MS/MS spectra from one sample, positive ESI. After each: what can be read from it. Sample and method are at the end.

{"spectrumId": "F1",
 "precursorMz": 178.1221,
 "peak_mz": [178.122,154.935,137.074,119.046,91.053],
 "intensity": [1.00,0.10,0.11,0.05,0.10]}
Composition C11H16NO+; not identified further. RT 749 s.

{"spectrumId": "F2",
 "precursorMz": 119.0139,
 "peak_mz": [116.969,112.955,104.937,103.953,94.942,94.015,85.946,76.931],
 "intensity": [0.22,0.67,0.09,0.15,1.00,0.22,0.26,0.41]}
Reads as inorganic or metal-containing ion. RT 758 s.

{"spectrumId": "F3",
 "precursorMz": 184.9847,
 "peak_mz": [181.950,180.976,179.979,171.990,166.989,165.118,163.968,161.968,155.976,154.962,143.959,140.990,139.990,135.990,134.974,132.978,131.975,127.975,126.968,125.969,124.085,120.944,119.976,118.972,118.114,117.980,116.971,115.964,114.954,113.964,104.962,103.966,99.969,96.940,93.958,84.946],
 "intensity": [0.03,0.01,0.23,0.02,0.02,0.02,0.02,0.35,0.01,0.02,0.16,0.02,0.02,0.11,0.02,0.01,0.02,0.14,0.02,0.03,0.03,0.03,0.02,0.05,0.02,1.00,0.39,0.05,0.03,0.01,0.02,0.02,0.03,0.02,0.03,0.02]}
Reads as inorganic or metal-containing ion. RT 759 s.

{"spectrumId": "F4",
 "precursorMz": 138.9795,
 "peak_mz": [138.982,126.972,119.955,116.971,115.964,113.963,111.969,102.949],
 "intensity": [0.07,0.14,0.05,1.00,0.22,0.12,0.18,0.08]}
Reads as inorganic or metal-containing ion. RT 762 s.

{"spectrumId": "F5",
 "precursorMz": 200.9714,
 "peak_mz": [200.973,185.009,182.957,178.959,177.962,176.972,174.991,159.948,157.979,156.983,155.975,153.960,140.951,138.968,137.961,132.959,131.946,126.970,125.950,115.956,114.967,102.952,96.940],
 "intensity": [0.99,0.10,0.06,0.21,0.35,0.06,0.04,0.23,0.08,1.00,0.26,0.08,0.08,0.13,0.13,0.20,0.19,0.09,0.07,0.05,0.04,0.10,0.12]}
Reads as inorganic or metal-containing ion. This scan alone may not settle the call. RT 734 s.

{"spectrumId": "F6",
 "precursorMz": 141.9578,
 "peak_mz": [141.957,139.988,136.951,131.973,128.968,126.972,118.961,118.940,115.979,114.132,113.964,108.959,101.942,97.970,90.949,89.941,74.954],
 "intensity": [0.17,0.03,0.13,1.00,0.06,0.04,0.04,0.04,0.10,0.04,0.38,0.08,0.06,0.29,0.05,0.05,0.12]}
Reads as inorganic or metal-containing ion. RT 671 s.

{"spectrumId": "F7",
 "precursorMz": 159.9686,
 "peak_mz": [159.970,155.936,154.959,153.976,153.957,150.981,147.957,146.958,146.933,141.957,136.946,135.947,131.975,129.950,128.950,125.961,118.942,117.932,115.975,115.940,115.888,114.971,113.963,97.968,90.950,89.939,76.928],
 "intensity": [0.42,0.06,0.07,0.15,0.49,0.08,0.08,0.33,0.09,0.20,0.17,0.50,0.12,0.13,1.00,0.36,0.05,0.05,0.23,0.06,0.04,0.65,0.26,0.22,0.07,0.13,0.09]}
Reads as inorganic or metal-containing ion. This scan alone may not settle the call. RT 674 s.

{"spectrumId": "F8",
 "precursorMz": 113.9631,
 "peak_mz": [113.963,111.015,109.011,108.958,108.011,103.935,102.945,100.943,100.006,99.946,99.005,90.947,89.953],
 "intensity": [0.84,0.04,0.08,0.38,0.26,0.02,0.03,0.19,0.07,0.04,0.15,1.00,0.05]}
Reads as inorganic or metal-containing ion. RT 758 s.

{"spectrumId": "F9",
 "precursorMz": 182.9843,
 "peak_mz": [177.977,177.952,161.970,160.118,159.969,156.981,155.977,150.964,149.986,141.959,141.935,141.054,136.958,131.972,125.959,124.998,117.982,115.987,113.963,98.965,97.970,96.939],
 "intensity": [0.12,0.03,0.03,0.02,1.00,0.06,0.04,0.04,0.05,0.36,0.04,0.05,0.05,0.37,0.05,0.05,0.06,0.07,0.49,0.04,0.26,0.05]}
Reads as inorganic or metal-containing ion. RT 680 s.

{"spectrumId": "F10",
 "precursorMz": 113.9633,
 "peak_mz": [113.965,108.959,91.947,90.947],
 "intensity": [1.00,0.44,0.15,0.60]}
Likely iron adduct ion: FeC2H4NO+. This scan alone may not settle the call. RT 686 s.

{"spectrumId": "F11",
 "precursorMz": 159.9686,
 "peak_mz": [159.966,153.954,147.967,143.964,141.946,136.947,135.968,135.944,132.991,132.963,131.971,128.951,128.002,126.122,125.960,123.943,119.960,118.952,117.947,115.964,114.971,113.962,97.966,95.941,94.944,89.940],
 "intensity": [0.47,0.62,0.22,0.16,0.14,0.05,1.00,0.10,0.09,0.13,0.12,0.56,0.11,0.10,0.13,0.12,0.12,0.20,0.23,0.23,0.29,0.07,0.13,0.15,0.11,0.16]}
Reads as inorganic or metal-containing ion. RT 761 s.

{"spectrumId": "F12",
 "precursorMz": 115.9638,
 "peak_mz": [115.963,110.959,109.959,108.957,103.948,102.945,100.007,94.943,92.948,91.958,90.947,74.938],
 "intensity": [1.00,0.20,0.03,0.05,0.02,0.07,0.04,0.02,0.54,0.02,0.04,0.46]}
Reads as inorganic or metal-containing ion. RT 761 s.

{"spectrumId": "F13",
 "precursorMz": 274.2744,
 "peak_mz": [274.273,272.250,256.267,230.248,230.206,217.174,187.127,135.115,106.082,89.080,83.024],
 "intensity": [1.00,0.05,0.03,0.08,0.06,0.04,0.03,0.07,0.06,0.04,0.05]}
Composition C16H36NO2+; not identified further. RT 697 s.

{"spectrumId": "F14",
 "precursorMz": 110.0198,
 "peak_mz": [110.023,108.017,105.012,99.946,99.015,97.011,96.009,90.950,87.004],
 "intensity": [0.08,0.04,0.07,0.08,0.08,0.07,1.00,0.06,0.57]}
Likely magnesium adduct ion: MgC2H4N3O+. This scan alone may not settle the call. RT 754 s.

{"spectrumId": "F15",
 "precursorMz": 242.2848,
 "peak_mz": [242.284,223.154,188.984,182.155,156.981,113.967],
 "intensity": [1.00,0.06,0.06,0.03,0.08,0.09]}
Best ion formula, uncertain: C16H36N+. RT 687 s.

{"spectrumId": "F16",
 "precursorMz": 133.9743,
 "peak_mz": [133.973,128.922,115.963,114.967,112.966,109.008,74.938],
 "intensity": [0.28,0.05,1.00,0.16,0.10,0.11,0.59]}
Reads as inorganic or metal-containing ion. RT 763 s.

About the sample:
Organism or sample type: Homo sapiens
Instrument: maXis
Sample metadata: method: maXis QTOF LC-MS
Data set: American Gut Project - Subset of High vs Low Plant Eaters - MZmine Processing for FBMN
Keywords: Metabolomics, Feature Based Molecular Networking
